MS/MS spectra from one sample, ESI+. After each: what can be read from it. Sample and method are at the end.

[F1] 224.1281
56.0503 31 C3H6N+
58.0659 15 C3H8N+
88.1125 23 C5H14N+
93.0703 50 C7H9+
102.1281 100
114.0554 18 C5H8NO2+
121.0649 25 C8H9O+
160.0602 22
165.0543 47 C9H9O3+ loss of C3H9N
224.1276 92 precursor
Call: Tentative composition C12H18NO3+. (p = 0.70). Retention 36 s.

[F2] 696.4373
87.0446 18 C4H7O2+
89.0602 100 C4H9O2+ (*CCOCCO)
131.0707 4
133.0860 52 C6H13O3+ (*CCOCCOCCO)
147.0468 4
177.1119 18 C8H17O4+ (*CCOCCOCCOCCO)
221.1381 6 C10H21O5+ (*CCOCCOCCOCCOCCO)
679.4105 23 C30H63O16+ loss of NH3
680.4122 4
696.4368 19 precursor
Call: Likely HO-PEG15-OH, OCCOCCOCCOCCOCCOCCOCCOCCOCCOCCOCCOCCOCCOCCOCCO (C30H62O16, [M+NH4]+). Class: Organooxygen compounds. (p = 0.87). Retention 38 s.
Chance of each structure for C30H62O16 [M+NH4]+: HO-PEG15-OH, OCCOCCOCCOCCOCCOCCOCCOCCOCCOCCOCCOCCOCCOCCOCCO 87%; other 13%

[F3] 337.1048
59.0612 8
71.0498 8 C4H7O+
83.0497 11 C5H7O+
97.0053 33 C3H6KO+
119.0704 8 C5H11O3+
174.0761 8
197.0573 20 C8H14KO3+
215.0676 31 C8H16KO4+
293.0547 27
337.1037 100 precursor
Call: Ion C15H22KO6+, likely [M+K]+ of C15H22O6; structure open. This ion alone may not settle the call. (p = 0.84). Retention 37 s.

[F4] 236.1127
57.0342 9 C3H5O+
104.0711 9
113.0600 21 C6H9O2+
117.0547 3
159.0651 100 C7H11O4+ loss of C2H7NO2
160.0687 3
194.0970 9
194.1545 13
195.1585 2
219.0477 10
Call: Likely triacetin, CC(=O)OCC(COC(C)=O)OC(C)=O or a close isomer (C9H14O6, [M+NH4]+). (p = 0.83). Retention 16 s.
Chance of each structure for C9H14O6 [M+NH4]+: triacetin, CC(=O)OCC(COC(C)=O)OC(C)=O 42%; 1,1-diacetyloxypropan-2-yl acetate, CC(=O)OC(C)C(OC(C)=O)OC(C)=O 4%; other 54%

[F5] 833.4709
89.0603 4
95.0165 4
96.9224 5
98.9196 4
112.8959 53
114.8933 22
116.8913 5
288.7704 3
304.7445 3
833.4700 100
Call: Tentative composition C36H74NaO19+. This ion alone may not settle the call. Retention 43 s.

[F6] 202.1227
102.0919 1
145.0880 1
173.0834 2
174.0912 42 C11H12NO+ loss of C2H4
175.0947 4
202.1224 100 precursor
Call: Tentatively 6-ethoxy-2,4-dimethylquinoline, CCOc1ccc2nc(C)cc(C)c2c1 (C13H15NO, [M+H]+). (p = 0.66). Retention 28 s.
Chance of each structure for C13H15NO [M+H]+: 6-ethoxy-2,4-dimethylquinoline, CCOc1ccc2nc(C)cc(C)c2c1 66%; other 34%

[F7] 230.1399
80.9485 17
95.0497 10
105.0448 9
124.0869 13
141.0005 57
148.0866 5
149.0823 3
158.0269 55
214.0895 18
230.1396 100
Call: Tentative composition C12H16N5+. This spectrum alone may not be enough to confirm it. Some main peaks are unassigned, so the spectrum may be mixed. Retention 17 s.

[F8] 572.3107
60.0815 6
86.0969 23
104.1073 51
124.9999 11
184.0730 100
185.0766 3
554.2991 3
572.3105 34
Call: Fragments with one fitting formula: 104.1073 C5H14NO+, 86.0969 C5H12N+, 60.0815 C3H10N+. Possible markers: 104.1073 (choline). No confident formula. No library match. Retention 50 s.

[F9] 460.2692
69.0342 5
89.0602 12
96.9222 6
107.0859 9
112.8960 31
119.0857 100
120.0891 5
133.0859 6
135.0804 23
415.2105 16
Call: Fragments with one fitting formula: 119.0857 C9H11+, 107.0859 C8H11+, 89.0602 C4H9O2+. No confident formula. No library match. Retention 44 s.

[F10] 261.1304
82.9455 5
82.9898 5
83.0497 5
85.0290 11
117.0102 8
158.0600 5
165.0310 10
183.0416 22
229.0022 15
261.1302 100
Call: No confident formula. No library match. Retention 42 s.

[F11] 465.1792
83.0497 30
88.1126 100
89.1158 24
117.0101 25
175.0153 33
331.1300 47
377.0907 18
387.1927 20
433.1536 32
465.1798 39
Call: Tentative composition C20H35O8P2+. This ion alone may not settle the call. Retention 51 s.

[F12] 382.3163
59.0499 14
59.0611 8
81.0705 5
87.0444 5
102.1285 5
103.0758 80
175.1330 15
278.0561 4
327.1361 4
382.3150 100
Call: Fragments with one fitting formula: 102.1285 C6H16N+, 87.0444 C4H7O2+, 81.0705 C6H9+, 59.0611 C2H7N2+, 59.0499 C3H7O+. Tentative formulas, best first: C20H40N5O2+ 0.27. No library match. Retention 20 s.

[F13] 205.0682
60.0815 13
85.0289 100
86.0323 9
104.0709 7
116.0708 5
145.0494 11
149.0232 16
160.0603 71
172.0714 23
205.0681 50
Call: Ion formula C6H14NaO6+; adduct and structure open. This scan alone may not settle the call. Retention 37 s.

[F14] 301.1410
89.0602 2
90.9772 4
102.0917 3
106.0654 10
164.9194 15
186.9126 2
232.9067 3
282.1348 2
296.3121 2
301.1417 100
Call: Fragments with one fitting formula: 106.0654 C7H8N+, 89.0602 C4H9O2+. Possible markers: 89.0602 (polyethylene glycol unit). No confident formula. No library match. Retention 12 s.

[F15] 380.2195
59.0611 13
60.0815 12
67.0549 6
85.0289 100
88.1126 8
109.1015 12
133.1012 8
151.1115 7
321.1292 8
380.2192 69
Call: Fragments with one fitting formula: 133.1012 C10H13+, 109.1015 C8H13+, 88.1126 C5H14N+, 85.0289 C4H5O2+, 67.0549 C5H7+, 60.0815 C3H10N+, 59.0611 C2H7N2+. Possible markers: 85.0289 (the acylcarnitine marker). No confident formula. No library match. Retention 47 s.

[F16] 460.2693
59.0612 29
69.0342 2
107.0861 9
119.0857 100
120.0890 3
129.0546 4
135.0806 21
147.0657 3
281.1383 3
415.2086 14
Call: Fragments with one fitting formula: 119.0857 C9H11+, 107.0861 C8H11+, 59.0612 C2H7N2+. No confident formula. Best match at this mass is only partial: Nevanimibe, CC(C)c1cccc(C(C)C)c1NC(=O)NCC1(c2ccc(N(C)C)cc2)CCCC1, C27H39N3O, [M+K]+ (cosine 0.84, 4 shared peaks). Retention 5 s.

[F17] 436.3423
57.0707 8 C4H9+
71.0863 17 C5H11+
113.1328 3
149.0234 100 C8H5O3+
150.0265 5
167.0339 19 C8H7O4+
279.1597 4 C16H23O4+
Call: Ion C26H46NO4+, likely [M+NH4]+ of C26H42O4; structure open. Class: Benzene and substituted derivatives. (p = 0.93). Retention 10 s.
Chance of each structure for C26H42O4 [M+NH4]+: Dinonyl phthalate, CCCCCCCCCOC(=O)c1ccccc1C(=O)OCCCCCCCCC 11%; Octyl decyl phthalate, CCCCCCCCCCOC(=O)c1ccccc1C(=O)OCCCCCCCC 5%; 1-O-heptyl 2-O-undecyl benzene-1,2-dicarboxylate, CCCCCCCCCCCOC(=O)c1ccccc1C(=O)OCCCCCCC 4%; bis(2-ethylheptyl) benzene-1,2-dicarboxylate, CCCCCC(CC)COC(=O)c1ccccc1C(=O)OCC(CC)CCCCC 3%; other 77%

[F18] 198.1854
60.0815 3 C3H10N+
69.0705 2 C5H9+
74.0970 2 C4H12N+
83.0861 2 C6H11+
86.0969 14 C5H12N+
88.1125 2 C5H14N+
100.0760 1 C5H10NO+ loss of C7H14
112.9999 2
139.0154 20
198.1850 100 precursor
Call: Tentative composition C12H24NO+. This scan alone may not settle the call. (p = 0.73). Retention 49 s.

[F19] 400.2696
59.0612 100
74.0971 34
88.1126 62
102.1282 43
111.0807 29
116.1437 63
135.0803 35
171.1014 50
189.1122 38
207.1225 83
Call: Fragments with one fitting formula: 116.1437 C7H18N+, 102.1282 C6H16N+, 88.1126 C5H14N+, 74.0971 C4H12N+, 59.0612 C2H7N2+. No confident formula. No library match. Retention 50 s.

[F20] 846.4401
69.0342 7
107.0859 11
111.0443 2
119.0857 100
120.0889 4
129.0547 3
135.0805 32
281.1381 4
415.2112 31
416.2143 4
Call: Fragments with one fitting formula: 119.0857 C9H11+, 107.0859 C8H11+, 69.0342 C4H5O+. No confident formula. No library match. Retention 52 s.

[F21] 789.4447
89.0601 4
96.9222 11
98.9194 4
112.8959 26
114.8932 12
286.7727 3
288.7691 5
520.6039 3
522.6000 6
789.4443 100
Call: Tentative composition C34H70NaO18+. This ion alone may not settle the call. Retention 42 s.

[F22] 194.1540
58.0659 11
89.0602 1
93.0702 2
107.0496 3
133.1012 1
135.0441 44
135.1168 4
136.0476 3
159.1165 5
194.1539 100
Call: Ion C12H20NO+, likely [M+H]+ of C12H19NO; structure open. Retention 16 s.

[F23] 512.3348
57.0707 8 C4H9+
59.0611 13
71.0862 12 C5H11+
83.0497 8 C5H7O+
86.0970 23 C5H12N+
104.1074 69 C5H14NO+
124.9999 11 C2H6O4P+
184.0732 100
495.1903 13
512.3344 48 precursor
Call: Tentatively the lipid LPC 16:0;O (C24H50NO8P, [M+H]+). (p = 0.93). Retention 49 s.

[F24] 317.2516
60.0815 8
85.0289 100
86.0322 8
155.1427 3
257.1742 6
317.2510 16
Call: Tentative composition C17H34NO4+. The selected precursor is its M+1 isotope peak. (p = 0.74). Retention 49 s.

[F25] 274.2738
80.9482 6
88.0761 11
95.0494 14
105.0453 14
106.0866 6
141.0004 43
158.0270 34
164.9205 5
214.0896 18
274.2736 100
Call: Ion formula C16H36NO2+; adduct and structure open. Retention 17 s.

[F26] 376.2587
57.0707 14 C4H9+
61.0404 3
88.1126 7 C5H14N+
209.1284 10 C11H17N2O2+
218.1292 5 C12H16N3O+
275.1750 7 C16H23N2O2+
292.2025 8 C16H26N3O2+ loss of C5H8O
293.1840 7
302.1861 17 C17H24N3O2+ loss of C4H10O
376.2592 100 precursor
Call: Ion formula C21H34N3O3+; adduct and structure open. This scan alone may not settle the call. (p = 0.92). Retention 52 s.

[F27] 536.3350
59.0612 2
60.0815 6 C3H10N+
86.0969 23 C5H12N+
104.1073 47 C5H14NO+
124.9999 11 C2H6O4P+
184.0732 100
185.0767 4
518.3240 23 C26H49NO7P+ loss of H2O
519.3273 4
536.3345 9 precursor
Call: Tentatively the lipid LPC 18:2;O (C26H50NO8P, [M+H]+). (p = 0.95). Retention 50 s.

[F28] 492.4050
59.0610 11
71.0862 5 C5H11+
85.1017 13 C6H13+
88.1128 6
90.9773 16
102.1282 100
149.0233 53 C8H5O3+
167.0338 11 C8H7O4+
220.9348 5
288.9227 6
Call: Tentative composition C30H54NO4+. Class: Benzene and substituted derivatives. This scan alone may not settle the call. (p = 0.79). Retention 5 s.

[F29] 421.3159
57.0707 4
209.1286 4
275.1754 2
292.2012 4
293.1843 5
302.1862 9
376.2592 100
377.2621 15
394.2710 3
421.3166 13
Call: Neutral losses: C2H7N to 376.2592. Tentative formulas, best first: C23H41N4O3+ 0.17. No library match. Retention 52 s.

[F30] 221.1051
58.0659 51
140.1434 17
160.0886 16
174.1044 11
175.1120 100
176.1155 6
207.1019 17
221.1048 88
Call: Fragments with one fitting formula: 140.1434 C9H18N+, 58.0659 C3H8N+. No confident formula. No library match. Retention 49 s.

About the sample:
Sample origin: Homo sapiens
Material: plasma
Extract: chloroform/methanol (2:1)
Data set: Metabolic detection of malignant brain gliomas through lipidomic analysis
Keywords: Malignant brain gliomas, Lipidomics
